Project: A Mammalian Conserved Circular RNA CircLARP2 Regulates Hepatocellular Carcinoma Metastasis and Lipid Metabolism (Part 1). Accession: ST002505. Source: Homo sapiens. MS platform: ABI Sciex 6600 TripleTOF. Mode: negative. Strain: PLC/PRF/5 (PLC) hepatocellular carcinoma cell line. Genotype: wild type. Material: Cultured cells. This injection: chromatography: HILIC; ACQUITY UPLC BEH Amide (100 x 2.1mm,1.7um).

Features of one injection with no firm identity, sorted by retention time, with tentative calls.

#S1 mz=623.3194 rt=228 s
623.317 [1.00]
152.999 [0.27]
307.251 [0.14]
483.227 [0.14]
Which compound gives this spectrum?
Ion formula probably C29H52O12P-. A better scan would help confirm this.

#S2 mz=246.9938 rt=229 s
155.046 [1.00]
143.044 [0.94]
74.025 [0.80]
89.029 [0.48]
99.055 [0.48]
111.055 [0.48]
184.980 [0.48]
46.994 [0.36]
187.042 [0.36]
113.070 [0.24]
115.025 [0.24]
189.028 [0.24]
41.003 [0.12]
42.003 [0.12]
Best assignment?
Fragments with one fitting formula: 41.003 C2HO-.

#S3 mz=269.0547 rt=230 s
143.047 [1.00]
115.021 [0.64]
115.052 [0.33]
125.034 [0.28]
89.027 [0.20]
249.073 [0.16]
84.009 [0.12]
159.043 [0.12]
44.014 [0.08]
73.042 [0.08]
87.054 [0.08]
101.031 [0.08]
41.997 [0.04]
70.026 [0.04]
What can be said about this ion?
Fragments with one fitting formula: 84.009 C3H2NO2-, 73.042 C2H5N2O-.

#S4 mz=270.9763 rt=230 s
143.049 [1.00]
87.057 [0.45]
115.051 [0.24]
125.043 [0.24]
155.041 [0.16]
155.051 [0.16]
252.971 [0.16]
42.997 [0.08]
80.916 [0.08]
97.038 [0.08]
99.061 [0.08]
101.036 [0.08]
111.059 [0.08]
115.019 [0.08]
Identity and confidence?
Formula candidates: C10H8ClN2OS2- (score 0.10, explains 42%). The spectrum may be mixed.

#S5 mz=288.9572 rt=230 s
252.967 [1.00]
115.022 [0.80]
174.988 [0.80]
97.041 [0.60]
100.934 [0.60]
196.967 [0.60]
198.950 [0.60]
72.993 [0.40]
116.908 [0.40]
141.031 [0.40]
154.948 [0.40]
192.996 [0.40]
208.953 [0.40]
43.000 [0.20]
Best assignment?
Reads as inorganic or metal-containing ion. Estimated probability 0.65.

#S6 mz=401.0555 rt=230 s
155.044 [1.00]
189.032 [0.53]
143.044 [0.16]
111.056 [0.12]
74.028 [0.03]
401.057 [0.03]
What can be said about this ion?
Ion formula probably C12H18N4NaO6S2-. Another ion of the same compound would help confirm this. Estimated probability 0.90.
Fragment ions: m/z 401.057 C12H18N4NaO6S2- precursor; m/z 143.044 C3H8N2NaO3-; m/z 111.056 C5H7N2O-

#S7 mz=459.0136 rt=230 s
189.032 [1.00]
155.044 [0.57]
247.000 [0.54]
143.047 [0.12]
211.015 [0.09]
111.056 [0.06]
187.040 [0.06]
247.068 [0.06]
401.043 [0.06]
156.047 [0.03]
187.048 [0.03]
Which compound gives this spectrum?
Formula candidates: C16H15N2O10S2- (score 0.16, explains 100%).

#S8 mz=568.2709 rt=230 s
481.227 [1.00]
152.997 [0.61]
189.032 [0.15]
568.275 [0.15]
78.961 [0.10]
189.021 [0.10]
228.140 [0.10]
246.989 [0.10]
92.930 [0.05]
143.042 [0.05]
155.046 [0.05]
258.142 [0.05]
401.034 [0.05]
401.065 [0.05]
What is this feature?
Ion formula C28H43NO9P-; adduct and structure open.

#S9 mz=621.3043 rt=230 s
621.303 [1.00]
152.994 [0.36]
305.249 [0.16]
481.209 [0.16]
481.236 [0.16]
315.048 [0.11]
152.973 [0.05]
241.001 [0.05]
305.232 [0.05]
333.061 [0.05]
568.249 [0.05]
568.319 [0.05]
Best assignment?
Ion formula C29H50O12P-; adduct and structure open.

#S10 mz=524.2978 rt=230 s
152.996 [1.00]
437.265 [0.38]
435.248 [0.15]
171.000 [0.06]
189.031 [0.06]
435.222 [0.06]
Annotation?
Likely the lipid LPS 18:0 (C24H48NO9P, [M-H]-). Estimated probability 0.83.
Fragment ions: m/z 437.265 C21H42O7P- loss of C3H5NO2; m/z 435.248 C21H40O7P- loss of C3H7NO2; m/z 189.031 C7H10O4P-; m/z 152.996 C3H6O5P-

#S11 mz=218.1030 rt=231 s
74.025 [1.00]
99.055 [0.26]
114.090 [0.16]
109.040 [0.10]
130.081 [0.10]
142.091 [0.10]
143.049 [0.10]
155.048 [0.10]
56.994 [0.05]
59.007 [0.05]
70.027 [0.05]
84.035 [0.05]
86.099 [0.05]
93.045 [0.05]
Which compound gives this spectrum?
Ion formula probably C9H16NO5-. A better scan would help confirm this. Estimated probability 0.88.
Fragment ions: m/z 74.025 C2H4NO2- loss of C7H12O3

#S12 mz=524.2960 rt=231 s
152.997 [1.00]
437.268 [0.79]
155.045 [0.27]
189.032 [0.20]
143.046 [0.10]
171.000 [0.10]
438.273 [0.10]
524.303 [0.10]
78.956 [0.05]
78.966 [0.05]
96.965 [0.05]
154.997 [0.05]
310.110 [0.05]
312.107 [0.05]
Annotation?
Likely the lipid LPS 18:1 (C24H46NO9P, [M-H]-). What was isolated is the M+2 isotope of that ion. Estimated probability 0.73.

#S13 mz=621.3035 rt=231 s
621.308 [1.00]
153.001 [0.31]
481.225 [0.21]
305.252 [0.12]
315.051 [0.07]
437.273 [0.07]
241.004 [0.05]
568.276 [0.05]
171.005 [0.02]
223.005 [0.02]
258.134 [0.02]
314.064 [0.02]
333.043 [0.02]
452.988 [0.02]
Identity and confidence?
Ion formula C27H51NaO12P-; adduct and structure open. Another ion of the same compound would help confirm this.

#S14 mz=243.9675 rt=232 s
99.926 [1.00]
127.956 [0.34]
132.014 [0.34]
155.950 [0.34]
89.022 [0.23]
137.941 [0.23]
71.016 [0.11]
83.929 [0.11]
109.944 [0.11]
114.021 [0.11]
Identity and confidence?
Reads as inorganic or metal-containing ion. Estimated probability 0.80. The spectrum may be mixed.

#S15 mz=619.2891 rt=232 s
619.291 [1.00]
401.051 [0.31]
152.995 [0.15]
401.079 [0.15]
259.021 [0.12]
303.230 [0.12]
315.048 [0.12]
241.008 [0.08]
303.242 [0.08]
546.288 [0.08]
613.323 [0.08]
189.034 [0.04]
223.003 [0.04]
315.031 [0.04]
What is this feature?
Ion formula C27H49NaO12P-; adduct and structure open. Class: Glycerophospholipids. Another ion of the same compound would help confirm this. Estimated probability 0.97.
Fragment ions: m/z 619.291 C27H49NaO12P- precursor; m/z 401.079 C11H23NaO12P-; m/z 303.230 C18H32NaO2-

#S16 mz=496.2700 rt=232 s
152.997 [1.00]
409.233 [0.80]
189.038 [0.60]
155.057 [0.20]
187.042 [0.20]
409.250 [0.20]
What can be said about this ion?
A weak lead: LPS 16:0, C22H44NO9P, [M-H]-. Estimated probability 0.69.
Fragment ions: m/z 409.233 C19H38O7P- loss of C3H5NO2; m/z 155.057 C4H11O6-; m/z 152.997 C3H6O5P-

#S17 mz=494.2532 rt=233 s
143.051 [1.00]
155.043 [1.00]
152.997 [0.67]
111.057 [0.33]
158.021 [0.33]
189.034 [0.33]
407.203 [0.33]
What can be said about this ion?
Likely the lipid LPS 16:1 (C22H42NO9P, [M-H]-). A better scan would help confirm this. Estimated probability 0.84.
Fragment ions: m/z 152.997 C3H6O5P-; m/z 143.051 C10H7O-

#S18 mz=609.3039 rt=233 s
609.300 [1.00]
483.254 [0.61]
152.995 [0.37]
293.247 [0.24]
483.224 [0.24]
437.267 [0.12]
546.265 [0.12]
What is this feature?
A weak lead: LPI 19:2, C28H51O12P, [M-H]-. A better scan would help confirm this. Estimated probability 0.65.
Fragment ions: m/z 609.300 C28H50O12P- precursor; m/z 483.254 C25H40O7P- loss of C3H10O5; m/z 437.267 C21H42O7P- loss of C7H8O5; m/z 293.247 C19H33O2-; m/z 152.995 C3H6O5P-

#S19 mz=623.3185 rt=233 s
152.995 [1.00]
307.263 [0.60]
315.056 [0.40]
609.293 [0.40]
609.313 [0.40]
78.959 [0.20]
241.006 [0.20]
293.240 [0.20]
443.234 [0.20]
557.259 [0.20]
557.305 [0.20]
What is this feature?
A weak lead: LPI 20:2, C29H53O12P, [M-H]-. Estimated probability 0.57.
Fragment ions: m/z 557.305 C25H50O11P- loss of C4H2O; m/z 443.234 C26H36O4P- loss of C3H16O8; m/z 307.263 C20H35O2-; m/z 152.995 C3H6O5P-; m/z 78.959 O3P-

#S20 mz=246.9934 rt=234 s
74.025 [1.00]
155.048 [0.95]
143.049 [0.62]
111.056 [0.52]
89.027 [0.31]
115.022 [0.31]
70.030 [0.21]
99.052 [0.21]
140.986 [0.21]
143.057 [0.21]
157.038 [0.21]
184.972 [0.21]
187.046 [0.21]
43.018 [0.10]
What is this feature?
Fragments with one fitting formula: 43.018 C2H3O-.

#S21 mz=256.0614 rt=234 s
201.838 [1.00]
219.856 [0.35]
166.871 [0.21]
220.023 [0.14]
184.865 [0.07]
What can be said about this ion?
Ion formula C8H15ClNO6-; adduct and structure open. A better scan would help confirm this. Much of the strong signal is not assigned to this ion. The spectrum may be mixed.

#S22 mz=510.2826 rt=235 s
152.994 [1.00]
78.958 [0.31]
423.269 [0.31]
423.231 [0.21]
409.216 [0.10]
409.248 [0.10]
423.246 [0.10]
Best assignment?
Ion formula C23H45NO9P-; adduct and structure open.

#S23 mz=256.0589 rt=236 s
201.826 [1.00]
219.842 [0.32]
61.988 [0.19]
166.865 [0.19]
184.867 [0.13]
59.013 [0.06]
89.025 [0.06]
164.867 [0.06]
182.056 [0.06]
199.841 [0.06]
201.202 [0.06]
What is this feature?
Ion formula probably C8H15ClNO6-. A better scan would help confirm this. Much of the strong signal is not assigned to this ion. The spectrum may be mixed.

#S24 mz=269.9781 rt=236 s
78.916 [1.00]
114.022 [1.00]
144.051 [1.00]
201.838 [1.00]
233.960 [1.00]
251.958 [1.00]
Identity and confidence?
Reads as inorganic or metal-containing ion. Estimated probability 0.65.

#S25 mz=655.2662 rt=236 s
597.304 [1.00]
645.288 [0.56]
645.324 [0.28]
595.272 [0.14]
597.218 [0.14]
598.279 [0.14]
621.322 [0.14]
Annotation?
Ion formula C29H49ClO12P-; adduct and structure open. Another ion of the same compound would help confirm this. Much of the strong signal is not assigned to this ion.

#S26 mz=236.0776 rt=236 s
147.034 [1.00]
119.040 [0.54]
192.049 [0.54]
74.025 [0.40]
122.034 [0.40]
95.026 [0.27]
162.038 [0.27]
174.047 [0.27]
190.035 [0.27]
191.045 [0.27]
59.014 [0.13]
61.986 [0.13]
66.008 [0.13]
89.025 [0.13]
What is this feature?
Ion formula C9H10N5O3-; adduct and structure open. A better scan would help confirm this. Much of the strong signal is not assigned to this ion.

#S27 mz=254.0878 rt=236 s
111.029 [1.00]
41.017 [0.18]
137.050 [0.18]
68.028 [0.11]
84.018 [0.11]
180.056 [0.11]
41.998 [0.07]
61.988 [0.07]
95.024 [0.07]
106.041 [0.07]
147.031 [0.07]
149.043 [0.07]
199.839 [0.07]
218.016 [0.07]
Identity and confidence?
Ion formula probably C9H12N5O4-. A better scan would help confirm this. Much of the strong signal is not assigned to this ion.

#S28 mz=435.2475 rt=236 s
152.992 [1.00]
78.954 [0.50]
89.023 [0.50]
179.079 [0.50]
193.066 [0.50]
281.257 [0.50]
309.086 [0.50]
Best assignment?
Ion formula probably C21H40O7P-. A better scan would help confirm this. Much of the strong signal is not assigned to this ion. The spectrum may be mixed.

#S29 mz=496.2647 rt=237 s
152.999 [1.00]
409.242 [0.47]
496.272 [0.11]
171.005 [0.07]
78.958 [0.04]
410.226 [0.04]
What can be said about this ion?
Likely the lipid LPS 16:0 (C22H44NO9P, [M-H]-). Estimated probability 0.86.
Fragment ions: m/z 496.272 C22H43NO9P- precursor; m/z 171.005 C3H8O6P-
